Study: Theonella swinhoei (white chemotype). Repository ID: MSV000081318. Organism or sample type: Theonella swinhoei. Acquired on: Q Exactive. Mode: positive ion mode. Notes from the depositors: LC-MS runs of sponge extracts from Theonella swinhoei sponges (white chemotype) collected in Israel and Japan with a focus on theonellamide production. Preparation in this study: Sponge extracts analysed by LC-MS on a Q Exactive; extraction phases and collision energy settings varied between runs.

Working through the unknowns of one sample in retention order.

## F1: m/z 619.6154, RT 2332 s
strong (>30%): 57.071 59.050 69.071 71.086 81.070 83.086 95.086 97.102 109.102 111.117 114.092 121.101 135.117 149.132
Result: Low-mass fragments fit 135.117 C10H15+, 121.101 C9H13+, 114.092 C6H12NO+, 111.117 C8H15+, 109.102 C8H13+, 97.102 C7H13+, 95.086 C7H11+, 83.086 C6H11+, 81.070 C6H9+, 71.086 C5H11+, 69.071 C5H9+, 59.050 C3H7O+, 57.071 C4H9+.

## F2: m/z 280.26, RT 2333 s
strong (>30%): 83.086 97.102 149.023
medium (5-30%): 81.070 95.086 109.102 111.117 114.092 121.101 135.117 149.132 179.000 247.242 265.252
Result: Unknown.

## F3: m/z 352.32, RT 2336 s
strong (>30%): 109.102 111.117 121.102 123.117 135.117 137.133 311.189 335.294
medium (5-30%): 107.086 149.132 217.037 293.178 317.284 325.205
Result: Low-mass fragments fit 137.133 C10H17+, 135.117 C10H15+, 123.117 C9H15+, 121.102 C9H13+, 111.117 C8H15+, 109.102 C8H13+, 107.086 C8H11+.

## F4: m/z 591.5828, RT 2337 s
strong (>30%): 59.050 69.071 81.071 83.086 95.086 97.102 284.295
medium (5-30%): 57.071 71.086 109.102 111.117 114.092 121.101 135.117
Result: Low-mass fragments fit 135.117 C10H15+, 121.101 C9H13+, 114.092 C6H12NO+, 111.117 C8H15+, 109.102 C8H13+, 97.102 C7H13+, 95.086 C7H11+, 83.086 C6H11+, 81.071 C6H9+, 71.086 C5H11+, 69.071 C5H9+, 59.050 C3H7O+.

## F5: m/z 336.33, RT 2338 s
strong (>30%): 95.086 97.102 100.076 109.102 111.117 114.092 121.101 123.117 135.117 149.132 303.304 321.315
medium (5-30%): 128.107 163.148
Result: Low-mass fragments fit 135.117 C10H15+, 123.117 C9H15+, 121.101 C9H13+, 114.092 C6H12NO+, 111.117 C8H15+, 109.102 C8H13+, 100.076 C5H10NO+, 97.102 C7H13+, 95.086 C7H11+.

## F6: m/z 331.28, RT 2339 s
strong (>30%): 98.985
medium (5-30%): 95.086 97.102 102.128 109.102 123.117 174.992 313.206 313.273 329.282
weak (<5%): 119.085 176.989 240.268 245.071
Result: Low-mass fragments fit 123.117 C9H15+, 109.102 C8H13+, 102.128 C6H16N+, 97.102 C7H13+, 95.086 C7H11+.

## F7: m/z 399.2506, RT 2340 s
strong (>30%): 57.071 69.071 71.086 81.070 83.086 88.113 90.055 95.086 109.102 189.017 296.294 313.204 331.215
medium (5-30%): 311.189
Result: Low-mass fragments fit 109.102 C8H13+, 95.086 C7H11+, 90.055 C3H8NO2+, 88.113 C5H14N+, 83.086 C6H11+, 81.070 C6H9+, 71.086 C5H11+, 69.071 C5H9+, 57.071 C4H9+.

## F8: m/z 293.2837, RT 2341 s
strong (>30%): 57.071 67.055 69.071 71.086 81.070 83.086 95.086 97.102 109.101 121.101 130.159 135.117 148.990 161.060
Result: Low-mass fragments fit 135.117 C10H15+, 121.101 C9H13+, 109.101 C8H13+, 97.102 C7H13+, 95.086 C7H11+, 83.086 C6H11+, 81.070 C6H9+, 71.086 C5H11+, 69.071 C5H9+, 67.055 C5H7+.

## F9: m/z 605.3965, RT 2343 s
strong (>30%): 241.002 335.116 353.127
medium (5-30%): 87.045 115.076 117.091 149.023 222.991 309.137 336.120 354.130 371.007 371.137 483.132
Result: Low-mass fragments fit 117.091 C6H13O2+, 115.076 C6H11O2+, 87.045 C4H7O2+.

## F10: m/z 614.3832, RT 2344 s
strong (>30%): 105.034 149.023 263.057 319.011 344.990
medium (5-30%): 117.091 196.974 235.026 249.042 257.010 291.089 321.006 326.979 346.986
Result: Low-mass fragments fit 117.091 C6H13O2+.

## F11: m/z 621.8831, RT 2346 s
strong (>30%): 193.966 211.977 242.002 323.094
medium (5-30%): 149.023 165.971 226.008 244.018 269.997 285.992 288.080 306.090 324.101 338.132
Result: No annotation.

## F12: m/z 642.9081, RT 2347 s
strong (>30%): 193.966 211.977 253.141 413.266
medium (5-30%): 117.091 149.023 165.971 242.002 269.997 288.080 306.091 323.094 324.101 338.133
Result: Low-mass fragments fit 117.091 C6H13O2+.

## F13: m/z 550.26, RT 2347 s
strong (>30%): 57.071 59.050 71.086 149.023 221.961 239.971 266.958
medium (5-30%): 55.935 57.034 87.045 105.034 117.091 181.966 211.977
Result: Low-mass fragments fit 117.091 C6H13O2+, 87.045 C4H7O2+, 71.086 C5H11+, 59.050 C3H7O+, 57.071 C4H9+, 57.034 C3H5O+.

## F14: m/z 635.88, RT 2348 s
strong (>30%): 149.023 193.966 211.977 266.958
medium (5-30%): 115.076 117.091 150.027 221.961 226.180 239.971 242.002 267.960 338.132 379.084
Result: Low-mass fragments fit 117.091 C6H13O2+, 115.076 C6H11O2+.

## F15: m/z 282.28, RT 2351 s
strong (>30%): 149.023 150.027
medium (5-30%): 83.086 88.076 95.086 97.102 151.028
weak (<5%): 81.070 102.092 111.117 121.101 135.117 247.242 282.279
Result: Low-mass fragments fit 97.102 C7H13+, 95.086 C7H11+, 88.076 C4H10NO+, 83.086 C6H11+.

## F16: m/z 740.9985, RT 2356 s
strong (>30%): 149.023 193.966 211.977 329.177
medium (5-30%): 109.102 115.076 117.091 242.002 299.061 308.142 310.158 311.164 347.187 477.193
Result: Low-mass fragments fit 117.091 C6H13O2+, 115.076 C6H11O2+, 109.102 C8H13+.

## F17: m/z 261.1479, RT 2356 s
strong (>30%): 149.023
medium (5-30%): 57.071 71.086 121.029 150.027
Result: Low-mass fragments fit 71.086 C5H11+, 57.071 C4H9+.

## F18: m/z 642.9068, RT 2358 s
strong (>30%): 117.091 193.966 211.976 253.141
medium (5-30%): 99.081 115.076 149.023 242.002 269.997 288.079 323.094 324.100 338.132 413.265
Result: Low-mass fragments fit 117.091 C6H13O2+, 115.076 C6H11O2+, 99.081 C6H11O+.

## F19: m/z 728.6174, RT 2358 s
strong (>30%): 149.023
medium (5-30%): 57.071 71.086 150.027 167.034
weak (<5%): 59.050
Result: Low-mass fragments fit 71.086 C5H11+, 57.071 C4H9+.

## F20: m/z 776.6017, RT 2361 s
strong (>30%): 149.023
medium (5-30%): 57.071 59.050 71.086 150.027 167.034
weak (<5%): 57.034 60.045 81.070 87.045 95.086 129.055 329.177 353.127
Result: Low-mass fragments fit 71.086 C5H11+, 59.050 C3H7O+.

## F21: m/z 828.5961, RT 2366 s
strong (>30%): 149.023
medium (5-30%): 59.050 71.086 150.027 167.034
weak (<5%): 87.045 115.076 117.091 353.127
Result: Low-mass fragments fit 71.086 C5H11+, 59.050 C3H7O+.

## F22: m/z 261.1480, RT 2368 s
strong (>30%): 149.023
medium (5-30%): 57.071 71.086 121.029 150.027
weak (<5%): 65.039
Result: Low-mass fragments fit 71.086 C5H11+.

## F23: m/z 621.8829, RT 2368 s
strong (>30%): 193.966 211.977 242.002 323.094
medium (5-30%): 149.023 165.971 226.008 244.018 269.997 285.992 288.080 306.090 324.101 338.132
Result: No confident match or formula.

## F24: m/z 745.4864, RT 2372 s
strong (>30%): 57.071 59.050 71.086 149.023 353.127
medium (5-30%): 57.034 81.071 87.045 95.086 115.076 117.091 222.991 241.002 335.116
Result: Low-mass fragments fit 117.091 C6H13O2+, 115.076 C6H11O2+, 95.086 C7H11+, 87.045 C4H7O2+, 81.071 C6H9+, 71.086 C5H11+, 59.050 C3H7O+, 57.071 C4H9+, 57.034 C3H5O+.

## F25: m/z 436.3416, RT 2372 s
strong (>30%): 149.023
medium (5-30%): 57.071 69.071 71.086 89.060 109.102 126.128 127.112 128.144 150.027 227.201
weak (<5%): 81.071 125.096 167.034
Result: Low-mass fragments fit 128.144 C8H18N+, 127.112 C8H15O+, 126.128 C8H16N+, 109.102 C8H13+, 89.060 C4H9O2+, 71.086 C5H11+, 69.071 C5H9+, 57.071 C4H9+.

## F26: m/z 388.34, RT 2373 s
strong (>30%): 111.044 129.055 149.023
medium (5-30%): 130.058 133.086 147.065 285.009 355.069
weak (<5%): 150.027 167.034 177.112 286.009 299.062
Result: Low-mass fragments fit 129.055 C6H9O3+, 111.044 C6H7O2+.

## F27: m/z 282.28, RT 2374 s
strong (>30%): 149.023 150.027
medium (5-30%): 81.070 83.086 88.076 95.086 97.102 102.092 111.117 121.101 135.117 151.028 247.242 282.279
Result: Low-mass fragments fit 111.117 C8H15+, 102.092 C5H12NO+, 97.102 C7H13+, 95.086 C7H11+, 88.076 C4H10NO+, 83.086 C6H11+, 81.070 C6H9+.

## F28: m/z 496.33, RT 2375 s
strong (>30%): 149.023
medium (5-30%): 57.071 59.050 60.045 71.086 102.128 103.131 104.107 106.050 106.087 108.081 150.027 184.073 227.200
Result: Low-mass fragments fit 108.081 C7H10N+, 106.087 C4H12NO2+, 106.050 C3H8NO3+, 104.107 C5H14NO+, 102.128 C6H16N+, 71.086 C5H11+, 60.045 C2H6NO+, 59.050 C3H7O+, 57.071 C4H9+.

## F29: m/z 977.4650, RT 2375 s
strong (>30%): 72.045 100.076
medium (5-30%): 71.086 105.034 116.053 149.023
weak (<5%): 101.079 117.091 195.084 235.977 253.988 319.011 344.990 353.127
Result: Low-mass fragments fit 100.076 C5H10NO+, 72.045 C3H6NO+, 71.086 C5H11+.
